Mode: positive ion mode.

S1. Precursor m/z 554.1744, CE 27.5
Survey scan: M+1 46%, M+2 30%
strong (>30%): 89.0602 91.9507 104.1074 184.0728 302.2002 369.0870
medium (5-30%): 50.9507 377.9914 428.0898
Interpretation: By mass alone: 104.1074 C5H14NO+, 89.0602 C4H9O2+. Possible markers: 104.1074 (choline), 89.0602 (polyethylene glycol unit). No formula scored well. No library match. RT 235 s.

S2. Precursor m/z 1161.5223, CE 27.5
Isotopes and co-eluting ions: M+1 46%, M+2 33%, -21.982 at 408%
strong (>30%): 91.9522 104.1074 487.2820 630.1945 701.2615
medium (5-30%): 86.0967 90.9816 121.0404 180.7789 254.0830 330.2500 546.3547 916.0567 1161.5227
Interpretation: By mass alone: 104.1074 C5H14NO+, 86.0967 C5H12N+. Possible markers: 104.1074 (choline), 86.0967 (leucine or isoleucine immonium). No formula scored well. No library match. RT 237 s.

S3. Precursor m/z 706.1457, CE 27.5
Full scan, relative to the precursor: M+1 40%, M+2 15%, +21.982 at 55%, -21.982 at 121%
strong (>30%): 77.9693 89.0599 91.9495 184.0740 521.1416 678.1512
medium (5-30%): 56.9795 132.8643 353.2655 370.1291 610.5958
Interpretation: Neutral losses: CO to 678.1512. By mass alone: 89.0599 C4H9O2+. Possible markers: 89.0599 (polyethylene glycol unit). No formula scored well. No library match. RT 227 s.

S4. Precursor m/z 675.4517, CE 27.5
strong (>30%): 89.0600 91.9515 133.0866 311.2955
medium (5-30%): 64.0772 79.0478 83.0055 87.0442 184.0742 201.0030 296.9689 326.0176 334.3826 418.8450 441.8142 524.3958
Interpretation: By mass alone: 89.0600 C4H9O2+, 87.0442 C4H7O2+. Possible markers: 89.0600 (polyethylene glycol unit). No formula scored well. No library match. RT 237 s.

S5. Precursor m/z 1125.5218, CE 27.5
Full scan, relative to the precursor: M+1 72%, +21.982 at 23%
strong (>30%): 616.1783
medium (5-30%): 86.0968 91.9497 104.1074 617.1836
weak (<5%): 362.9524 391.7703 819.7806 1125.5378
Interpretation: By mass alone: 104.1074 C5H14NO+, 86.0968 C5H12N+. Possible markers: 104.1074 (choline). No formula scored well. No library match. RT 222 s.

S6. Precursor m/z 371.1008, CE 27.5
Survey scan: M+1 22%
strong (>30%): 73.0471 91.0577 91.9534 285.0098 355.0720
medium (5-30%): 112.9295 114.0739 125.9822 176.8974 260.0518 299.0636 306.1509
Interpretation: Likely siloxane background ion. (p = 0.95). RT 235 s.

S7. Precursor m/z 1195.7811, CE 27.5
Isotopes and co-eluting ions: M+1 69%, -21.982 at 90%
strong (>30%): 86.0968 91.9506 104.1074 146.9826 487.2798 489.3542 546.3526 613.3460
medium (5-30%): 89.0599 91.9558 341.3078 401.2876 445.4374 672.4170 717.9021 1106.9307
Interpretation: By mass alone: 104.1074 C5H14NO+, 89.0599 C4H9O2+, 86.0968 C5H12N+. Possible markers: 104.1074 (choline), 89.0599 (polyethylene glycol unit), 86.0968 (leucine or isoleucine immonium). No formula scored well. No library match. RT 233 s.

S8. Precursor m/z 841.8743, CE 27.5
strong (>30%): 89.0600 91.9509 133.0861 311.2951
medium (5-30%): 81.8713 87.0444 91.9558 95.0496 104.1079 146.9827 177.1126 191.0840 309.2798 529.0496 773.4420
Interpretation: By mass alone: 104.1079 C5H14NO+, 89.0600 C4H9O2+, 87.0444 C4H7O2+. Possible markers: 89.0600 (polyethylene glycol unit). No formula scored well. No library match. The spectrum may be mixed. RT 233 s.

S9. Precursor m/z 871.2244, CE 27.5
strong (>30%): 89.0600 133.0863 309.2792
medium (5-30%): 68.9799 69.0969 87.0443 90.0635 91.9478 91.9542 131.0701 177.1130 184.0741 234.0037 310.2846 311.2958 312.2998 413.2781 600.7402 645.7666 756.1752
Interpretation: By mass alone: 89.0600 C4H9O2+, 87.0443 C4H7O2+. Possible markers: 89.0600 (polyethylene glycol unit). No formula scored well. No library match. The spectrum may be mixed. RT 233 s.

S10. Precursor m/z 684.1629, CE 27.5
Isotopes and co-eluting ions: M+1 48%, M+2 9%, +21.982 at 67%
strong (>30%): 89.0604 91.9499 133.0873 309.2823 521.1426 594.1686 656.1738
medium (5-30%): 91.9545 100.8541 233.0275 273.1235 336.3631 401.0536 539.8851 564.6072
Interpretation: By mass alone: 133.0873 C6H13O3+, 89.0604 C4H9O2+. Possible markers: 133.0873 (polyethylene glycol unit), 89.0604 (polyethylene glycol unit). No formula scored well. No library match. RT 224 s.

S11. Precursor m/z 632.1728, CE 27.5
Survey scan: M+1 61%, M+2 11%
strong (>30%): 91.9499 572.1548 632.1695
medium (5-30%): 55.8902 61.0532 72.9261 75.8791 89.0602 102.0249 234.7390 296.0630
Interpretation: Neutral losses: C2H4O2 to 572.1548. By mass alone: 89.0602 C4H9O2+. Possible markers: 89.0602 (polyethylene glycol unit). No formula scored well. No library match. RT 222 s.

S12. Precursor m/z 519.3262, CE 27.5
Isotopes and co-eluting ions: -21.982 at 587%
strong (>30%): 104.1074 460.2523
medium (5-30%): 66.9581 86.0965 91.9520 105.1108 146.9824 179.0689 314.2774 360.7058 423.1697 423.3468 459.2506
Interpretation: Ion formula C24H50NNaO7P+; adduct and structure open. Likely class: Glycerophospholipids. The selected precursor is its M+1 isotope peak. (p = 0.96). RT 229 s.

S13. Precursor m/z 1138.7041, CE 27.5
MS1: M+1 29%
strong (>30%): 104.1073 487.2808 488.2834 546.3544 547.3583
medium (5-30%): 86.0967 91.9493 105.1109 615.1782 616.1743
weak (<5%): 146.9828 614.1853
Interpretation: By mass alone: 104.1073 C5H14NO+, 86.0967 C5H12N+. Possible markers: 104.1073 (choline). No formula scored well. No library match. RT 240 s.

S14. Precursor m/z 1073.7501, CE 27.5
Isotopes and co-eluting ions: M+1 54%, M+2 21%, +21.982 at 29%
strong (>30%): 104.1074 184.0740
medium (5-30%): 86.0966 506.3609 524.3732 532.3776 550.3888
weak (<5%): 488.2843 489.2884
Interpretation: By mass alone: 104.1074 C5H14NO+, 86.0966 C5H12N+. Possible markers: 104.1074 (choline). No formula scored well. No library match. RT 240 s.

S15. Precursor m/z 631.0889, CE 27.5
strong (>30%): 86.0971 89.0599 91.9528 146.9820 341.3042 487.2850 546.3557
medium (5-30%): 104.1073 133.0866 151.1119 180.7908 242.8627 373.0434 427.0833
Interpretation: By mass alone: 104.1073 C5H14NO+, 89.0599 C4H9O2+, 86.0971 C5H12N+. Possible markers: 104.1073 (choline), 89.0599 (polyethylene glycol unit), 86.0971 (leucine or isoleucine immonium). No formula scored well. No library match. The spectrum may be mixed. RT 235 s.

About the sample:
Organism or sample type: Mus musculus
Instrument: Thermo Q Exactive Orbitrap
This injection: material: blood plasma; treatment: dimethyl fumarate; medium: control diet; chromatography: Reversed phase; Thermo Acclaim C30 (150 x 2.1mm,3um); diet: ctrl; sample source: Plasma
Project: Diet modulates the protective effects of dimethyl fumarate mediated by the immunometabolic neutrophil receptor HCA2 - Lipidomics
